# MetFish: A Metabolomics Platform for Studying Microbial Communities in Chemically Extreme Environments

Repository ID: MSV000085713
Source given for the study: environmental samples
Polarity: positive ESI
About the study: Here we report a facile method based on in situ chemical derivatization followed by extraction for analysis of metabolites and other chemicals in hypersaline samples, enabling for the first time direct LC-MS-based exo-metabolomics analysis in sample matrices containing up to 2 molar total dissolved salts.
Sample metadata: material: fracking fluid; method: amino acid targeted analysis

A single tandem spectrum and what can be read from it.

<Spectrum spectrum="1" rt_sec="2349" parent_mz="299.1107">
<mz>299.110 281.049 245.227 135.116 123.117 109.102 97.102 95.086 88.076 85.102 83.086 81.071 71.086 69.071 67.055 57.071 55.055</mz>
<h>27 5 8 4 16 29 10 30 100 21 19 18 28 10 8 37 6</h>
<label>"precursor" "" "" "" "C9H15+ (C3H5NaO7 lost)" "C8H13+ (C4H7NaO7 lost)" "C7H13+" "C7H11+" "" "C6H13+" "C6H11+" "C6H9+" "C5H11+" "C5H9+" "C5H7+" "C4H9+" "C4H7+"</label>
</Spectrum>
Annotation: Tentative composition C12H20NaO7+. This spectrum alone may not be enough to confirm it.
Possible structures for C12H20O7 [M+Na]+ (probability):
- Triethyl citrate, CCOC(=O)CC(O)(CC(=O)OCC)C(=O)OCC 31%
- none of these 69%
